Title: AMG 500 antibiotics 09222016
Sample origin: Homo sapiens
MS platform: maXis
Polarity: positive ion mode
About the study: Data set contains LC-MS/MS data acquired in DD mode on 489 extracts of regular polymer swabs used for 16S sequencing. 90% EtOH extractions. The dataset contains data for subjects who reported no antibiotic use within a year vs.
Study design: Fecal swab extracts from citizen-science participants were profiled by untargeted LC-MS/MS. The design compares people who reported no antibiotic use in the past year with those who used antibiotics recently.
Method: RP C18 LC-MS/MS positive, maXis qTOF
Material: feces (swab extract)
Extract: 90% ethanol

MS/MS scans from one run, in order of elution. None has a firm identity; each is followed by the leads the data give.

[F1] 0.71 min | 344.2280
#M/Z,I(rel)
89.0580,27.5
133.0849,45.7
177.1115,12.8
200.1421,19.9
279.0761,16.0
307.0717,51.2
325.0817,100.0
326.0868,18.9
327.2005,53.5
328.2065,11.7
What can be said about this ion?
Ion formula C14H34NO8+; adduct and structure open. Much of the strong signal is not assigned to this ion.

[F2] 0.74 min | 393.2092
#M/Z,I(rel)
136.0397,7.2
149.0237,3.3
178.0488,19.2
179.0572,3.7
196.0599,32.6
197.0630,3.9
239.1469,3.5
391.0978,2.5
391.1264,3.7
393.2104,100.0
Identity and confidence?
Best ion formula, uncertain: C16H34NaO9+. Another ion of the same compound would help confirm this.

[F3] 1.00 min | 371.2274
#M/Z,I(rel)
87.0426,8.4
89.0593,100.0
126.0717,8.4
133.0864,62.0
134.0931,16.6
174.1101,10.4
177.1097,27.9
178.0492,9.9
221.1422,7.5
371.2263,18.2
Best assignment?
Best ion formula, uncertain: C16H35O9+. A better scan would help confirm this.
Peaks:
  371.2263 precursor
  133.0864 C6H13O3+
  89.0593 C4H9O2+

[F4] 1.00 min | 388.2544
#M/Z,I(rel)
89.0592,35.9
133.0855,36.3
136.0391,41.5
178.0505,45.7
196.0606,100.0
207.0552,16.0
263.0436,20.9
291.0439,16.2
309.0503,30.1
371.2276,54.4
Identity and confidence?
Ion formula C16H38NO9+; adduct and structure open.

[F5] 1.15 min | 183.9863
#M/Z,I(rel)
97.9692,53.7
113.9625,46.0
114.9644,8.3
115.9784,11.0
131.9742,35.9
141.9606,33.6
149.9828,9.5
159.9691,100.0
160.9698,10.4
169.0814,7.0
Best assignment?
Reads as inorganic or metal-containing ion.

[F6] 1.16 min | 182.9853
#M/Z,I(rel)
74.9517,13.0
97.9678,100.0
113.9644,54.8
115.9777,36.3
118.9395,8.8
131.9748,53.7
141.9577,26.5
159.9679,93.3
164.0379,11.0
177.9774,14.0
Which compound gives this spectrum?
Reads as inorganic or metal-containing ion.

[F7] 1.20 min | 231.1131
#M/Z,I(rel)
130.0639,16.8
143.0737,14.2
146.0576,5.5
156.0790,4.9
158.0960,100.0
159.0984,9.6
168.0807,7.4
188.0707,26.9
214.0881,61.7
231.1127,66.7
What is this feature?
[M+H]+ of C13H14N2O2; best candidate, uncertain: Tetrahydroharman-3-carboxylic acid, CC1NC(C(=O)O)Cc2c1[nH]c1ccccc21. A better scan would help confirm this.
Peaks:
  231.1127 precursor
  188.0707 C11H10NO2+
  168.0807 C12H10N+
  158.0960 C11H12N+
  143.0737 C10H9N+•
Ranked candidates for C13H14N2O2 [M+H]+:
  Tetrahydroharman-3-carboxylic acid, CC1NC(C(=O)O)Cc2c1[nH]c1ccccc21: 0.68
  CC1c2c([nH]c3ccccc23)CNC1C(=O)O: 0.03
  something else: 0.29

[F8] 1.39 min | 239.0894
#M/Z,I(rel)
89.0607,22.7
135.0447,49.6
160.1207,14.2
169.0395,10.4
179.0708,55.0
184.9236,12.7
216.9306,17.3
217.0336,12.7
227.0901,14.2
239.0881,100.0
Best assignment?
Best ion formula, uncertain: C10H16NaO5+.
Peaks:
  239.0881 precursor
  179.0708 C10H11O3+
  135.0447 C8H7O2+
  89.0607 C4H9O2+

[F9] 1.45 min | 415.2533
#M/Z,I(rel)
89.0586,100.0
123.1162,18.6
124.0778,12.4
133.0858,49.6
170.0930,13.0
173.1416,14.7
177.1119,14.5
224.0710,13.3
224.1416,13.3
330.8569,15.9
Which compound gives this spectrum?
Small ions: 123.1162 C9H15+, 89.0586 C4H9O2+. No formula scored well. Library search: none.

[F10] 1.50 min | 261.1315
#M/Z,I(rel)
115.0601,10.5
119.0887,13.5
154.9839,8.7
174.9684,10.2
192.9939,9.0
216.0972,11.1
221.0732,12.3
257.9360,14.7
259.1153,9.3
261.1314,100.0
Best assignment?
Ion formula C10H22NaO6+; adduct and structure open. Another ion of the same compound would help confirm this.

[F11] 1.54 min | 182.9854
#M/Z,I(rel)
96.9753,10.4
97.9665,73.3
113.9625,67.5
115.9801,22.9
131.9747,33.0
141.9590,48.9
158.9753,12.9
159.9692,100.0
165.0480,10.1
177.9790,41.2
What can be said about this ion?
Reads as inorganic or metal-containing ion.

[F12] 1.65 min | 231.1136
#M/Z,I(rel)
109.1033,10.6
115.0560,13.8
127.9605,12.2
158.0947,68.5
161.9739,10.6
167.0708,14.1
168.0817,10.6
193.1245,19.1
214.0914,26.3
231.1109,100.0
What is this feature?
Small ions: 168.0817 C12H10N+. No formula scored well. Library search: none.

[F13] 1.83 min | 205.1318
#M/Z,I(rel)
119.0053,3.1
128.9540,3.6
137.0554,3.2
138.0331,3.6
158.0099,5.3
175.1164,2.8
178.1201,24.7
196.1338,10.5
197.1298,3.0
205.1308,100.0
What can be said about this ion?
Ion formula C10H18N2NaO+; adduct and structure open. A better scan would help confirm this.

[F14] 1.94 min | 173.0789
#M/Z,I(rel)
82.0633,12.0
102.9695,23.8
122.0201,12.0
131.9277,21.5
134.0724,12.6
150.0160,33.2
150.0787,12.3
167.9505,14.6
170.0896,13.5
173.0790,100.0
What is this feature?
Reads as inorganic or metal-containing ion. A better scan would help confirm this.

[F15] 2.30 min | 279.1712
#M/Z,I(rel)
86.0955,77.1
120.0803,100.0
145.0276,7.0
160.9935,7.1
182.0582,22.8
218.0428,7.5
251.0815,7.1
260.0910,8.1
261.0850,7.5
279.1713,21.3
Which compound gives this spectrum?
C15H23N2O3+; most likely C15H22N2O3 as [M+H]+. No structure assigned.
Peaks:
  279.1713 precursor
  145.0276 C9H5O2+
  120.0803 C8H10N+
  86.0955 C5H12N+

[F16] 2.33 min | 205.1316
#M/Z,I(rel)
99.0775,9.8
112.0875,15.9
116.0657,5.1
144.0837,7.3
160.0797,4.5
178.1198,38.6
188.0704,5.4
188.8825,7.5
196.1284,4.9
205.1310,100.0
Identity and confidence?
C10H18N2NaO+; most likely C10H18N2O as [M+Na]+. No structure assigned. Another ion of the same compound would help confirm this.
Peaks:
  205.1310 precursor
  178.1198 C9H17NNaO+

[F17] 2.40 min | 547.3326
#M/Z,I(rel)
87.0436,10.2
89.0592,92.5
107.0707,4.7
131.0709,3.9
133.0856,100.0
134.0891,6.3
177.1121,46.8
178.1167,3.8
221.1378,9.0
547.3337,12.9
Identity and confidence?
Likely dodecaethylene glycol, OCCOCCOCCOCCOCCOCCOCCOCCOCCOCCOCCOCCO (C24H50O13, [M+H]+). Likely class: Organooxygen compounds.
Peaks:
  547.3337 precursor
  221.1378 C10H21O5+ (*CCOCCOCCOCCOCCO)
  177.1121 C8H17O4+ (*CCOCCOCCOCCO)
  133.0856 C6H13O3+ (*CCOCCOCCO)
  107.0707 C4H11O3+ (*OCCOCCO)
  89.0592 C4H9O2+ (*CCOCCO)
  87.0436 C4H7O2+
Ranked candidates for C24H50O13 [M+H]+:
  dodecaethylene glycol, OCCOCCOCCOCCOCCOCCOCCOCCOCCOCCOCCOCCO: 0.71
  something else: 0.29

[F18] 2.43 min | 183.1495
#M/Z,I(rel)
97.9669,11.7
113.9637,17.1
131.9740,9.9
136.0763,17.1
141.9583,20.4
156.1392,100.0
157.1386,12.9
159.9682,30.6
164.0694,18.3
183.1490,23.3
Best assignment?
Ion formula C10H19N2O+; adduct and structure open. A better scan would help confirm this. Much of the strong signal is not assigned to this ion.

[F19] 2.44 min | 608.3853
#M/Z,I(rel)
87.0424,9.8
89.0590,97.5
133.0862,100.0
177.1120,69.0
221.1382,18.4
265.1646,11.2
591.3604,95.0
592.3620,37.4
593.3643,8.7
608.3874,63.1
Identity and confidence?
Likely HO-PEG13-OH, OCCOCCOCCOCCOCCOCCOCCOCCOCCOCCOCCOCCOCCO (C26H54O14, [M+NH4]+). Likely class: Organooxygen compounds.
Peaks:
  608.3874 precursor
  591.3604 C26H55O14+
  265.1646 C12H25O6+ (*CCOCCOCCOCCOCCOCCO)
  221.1382 C10H21O5+ (*CCOCCOCCOCCOCCO)
  177.1120 C8H17O4+ (*CCOCCOCCOCCO)
  133.0862 C6H13O3+ (*CCOCCOCCO)
  89.0590 C4H9O2+ (*CCOCCO)
Ranked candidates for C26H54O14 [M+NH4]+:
  HO-PEG13-OH, OCCOCCOCCOCCOCCOCCOCCOCCOCCOCCOCCOCCOCCO: 0.85
  something else: 0.15

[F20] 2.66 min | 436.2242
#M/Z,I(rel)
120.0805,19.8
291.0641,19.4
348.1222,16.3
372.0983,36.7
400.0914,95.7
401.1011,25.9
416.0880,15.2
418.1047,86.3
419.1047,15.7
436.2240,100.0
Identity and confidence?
Small ions: 120.0805 C8H10N+. No formula scored well. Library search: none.

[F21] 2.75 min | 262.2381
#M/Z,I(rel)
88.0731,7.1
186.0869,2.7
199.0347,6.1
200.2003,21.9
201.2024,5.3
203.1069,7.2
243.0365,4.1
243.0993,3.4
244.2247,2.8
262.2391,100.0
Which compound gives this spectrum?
Best ion formula, uncertain: C14H32NO3+.

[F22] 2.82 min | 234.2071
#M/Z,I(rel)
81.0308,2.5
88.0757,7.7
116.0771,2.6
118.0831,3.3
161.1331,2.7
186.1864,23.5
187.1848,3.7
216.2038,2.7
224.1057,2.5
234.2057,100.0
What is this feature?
Ion formula C12H28NO3+; adduct and structure open. A better scan would help confirm this.

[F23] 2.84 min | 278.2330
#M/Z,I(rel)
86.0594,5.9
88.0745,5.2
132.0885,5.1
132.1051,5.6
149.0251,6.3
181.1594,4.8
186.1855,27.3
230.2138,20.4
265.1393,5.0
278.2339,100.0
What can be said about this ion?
Ion formula C14H32NO4+; adduct and structure open. A better scan would help confirm this.

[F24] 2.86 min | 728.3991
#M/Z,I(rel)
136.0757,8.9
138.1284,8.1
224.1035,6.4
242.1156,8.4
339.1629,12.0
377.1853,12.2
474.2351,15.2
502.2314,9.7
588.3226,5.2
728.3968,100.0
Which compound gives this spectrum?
C36H54N7O9+; most likely C36H53N7O9 as [M+H]+. No structure assigned.
Peaks:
  728.3968 precursor
  502.2314 C24H32N5O7+
  474.2351 C23H32N5O6+
  377.1853 C23H25N2O3+
  242.1156 C11H12N7+
  224.1035 C10H14N3O3+
  138.1284 C9H16N+
  136.0757 C8H10NO+
Ranked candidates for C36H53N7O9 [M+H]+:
  CC(C)CC1NC(=O)C(Cc2ccc(O)cc2)NC(=O)CNC(=O)C(CO)NC(=O)C2CCCN2C(=O)C2CCCN2C(=O)C(CC(C)C)NC1=O: 0.21
  Citrusin III, CC(C)CC1NC(=O)C2CCCN2C(=O)C(CO)NC(=O)CNC(=O)C(Cc2ccc(O)cc2)NC(=O)C2CCCN2C(=O)C(CC(C)C)NC1=O: 0.05
  something else: 0.74

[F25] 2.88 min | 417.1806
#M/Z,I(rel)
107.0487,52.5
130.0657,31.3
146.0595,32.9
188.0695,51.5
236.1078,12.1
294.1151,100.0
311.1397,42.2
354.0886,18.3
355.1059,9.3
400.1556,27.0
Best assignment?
C25H25N2O4+; most likely C25H24N2O4 as [M+H]+. No structure assigned.
Peaks:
  400.1556 C25H22NO4+
  355.1059 C22H15N2O3+
  311.1397 C18H19N2O3+
  294.1151 C21H14N2+•
  236.1078 C16H14NO+
  188.0695 C11H10NO2+
  146.0595 C9H8NO+
  130.0657 C9H8N+
  107.0487 C7H7O+

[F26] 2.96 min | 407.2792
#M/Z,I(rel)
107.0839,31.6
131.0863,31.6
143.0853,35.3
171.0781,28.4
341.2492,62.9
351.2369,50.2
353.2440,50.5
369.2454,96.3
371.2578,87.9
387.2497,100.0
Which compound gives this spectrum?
Neutral losses: 2 H2O to 371.2578. Small ions: 143.0853 C11H11+, 131.0863 C10H11+. No formula scored well. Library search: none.

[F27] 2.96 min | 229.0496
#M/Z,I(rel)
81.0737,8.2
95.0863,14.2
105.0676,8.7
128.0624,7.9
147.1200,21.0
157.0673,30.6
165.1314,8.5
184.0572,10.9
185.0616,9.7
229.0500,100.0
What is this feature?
Best ion formula, uncertain: C13H9O4+.

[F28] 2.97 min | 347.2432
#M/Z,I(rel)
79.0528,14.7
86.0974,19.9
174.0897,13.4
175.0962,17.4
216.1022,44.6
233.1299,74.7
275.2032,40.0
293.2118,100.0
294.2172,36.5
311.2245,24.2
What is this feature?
Neutral losses: 3 H2O to 293.2118. Small ions: 86.0974 C5H12N+. No formula scored well. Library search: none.

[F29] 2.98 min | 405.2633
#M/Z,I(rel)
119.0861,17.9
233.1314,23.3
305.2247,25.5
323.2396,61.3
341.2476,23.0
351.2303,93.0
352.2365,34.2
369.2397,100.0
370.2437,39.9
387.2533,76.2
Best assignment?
Ion formula C24H37O5+; adduct and structure open.

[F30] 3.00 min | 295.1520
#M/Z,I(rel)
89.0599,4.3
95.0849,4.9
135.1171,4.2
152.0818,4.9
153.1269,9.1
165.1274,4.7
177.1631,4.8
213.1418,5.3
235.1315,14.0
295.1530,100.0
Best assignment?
Best ion formula, uncertain: C14H24NaO5+.

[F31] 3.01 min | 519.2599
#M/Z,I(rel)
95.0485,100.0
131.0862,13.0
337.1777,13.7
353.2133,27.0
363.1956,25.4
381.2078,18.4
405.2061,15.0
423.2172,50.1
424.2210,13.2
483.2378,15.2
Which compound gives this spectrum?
Best ion formula, uncertain: C28H39O9+.
Peaks:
  483.2378 C28H35O7+
  423.2172 C26H31O5+
  405.2061 C26H29O4+
  381.2078 C24H29O4+
  337.1777 C22H25O3+
  131.0862 C10H11+
  95.0485 C6H7O+

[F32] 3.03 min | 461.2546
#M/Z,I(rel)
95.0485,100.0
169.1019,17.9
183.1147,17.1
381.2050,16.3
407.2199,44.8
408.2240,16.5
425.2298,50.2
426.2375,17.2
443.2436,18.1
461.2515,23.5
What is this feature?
C26H37O7+; most likely C26H36O7 as [M+H]+. No structure assigned.
Peaks:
  461.2515 precursor
  443.2436 C26H35O6+
  426.2375 C26H34O5+•
  425.2298 C26H33O5+
  407.2199 C26H31O4+
  381.2050 C24H29O4+
  169.1019 C13H13+
  95.0485 C6H7O+
Ranked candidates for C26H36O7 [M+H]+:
  Pyrenulic acid I, CC1=CCC2C(C1)C1OC1(C)C1C3(C)OCCC(C)C3OC(C=CC=CC(=O)O)C(O)C21O: 0.08
  Tridesacetoxykhivorin, CC1(C)C(O)CC(O)C2(C)C1CC(O)C1(C)C2CCC2(C)C(c3ccoc3)OC(=O)C3OC321: 0.08
  CC1(C)C(O)CC(O)C2(C)C1CC(=O)C1(C)C2CCC2(C)C(c3ccoc3)OC(=O)CC21O: 0.08
  CC1(C)OC(=O)CC(O)C2(C)C1CC(O)C1(C)C2CCC2(C)C(c3ccoc3)C(O)C3OC321: 0.03
  something else: 0.73

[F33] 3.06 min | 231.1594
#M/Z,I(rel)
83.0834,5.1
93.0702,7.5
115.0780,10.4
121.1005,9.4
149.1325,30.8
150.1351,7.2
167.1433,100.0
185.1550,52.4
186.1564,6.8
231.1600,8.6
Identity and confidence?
C12H23O4+; most likely C12H22O4 as [M+H]+. No structure assigned.
Peaks:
  231.1600 precursor
  167.1433 C11H19O+
  149.1325 C11H17+
  121.1005 C9H13+
  93.0702 C7H9+

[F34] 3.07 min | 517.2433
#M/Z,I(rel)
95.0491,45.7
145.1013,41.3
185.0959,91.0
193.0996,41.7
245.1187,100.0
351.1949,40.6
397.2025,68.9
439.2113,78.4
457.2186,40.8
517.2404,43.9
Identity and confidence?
C28H37O9+; most likely C28H36O9 as [M+H]+. No structure assigned.
Peaks:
  517.2404 precursor
  439.2113 C26H31O6+
  397.2025 C24H29O5+
  351.1949 C23H27O3+
  185.0959 C13H13O+
  145.1013 C11H13+
  95.0491 C6H7O+
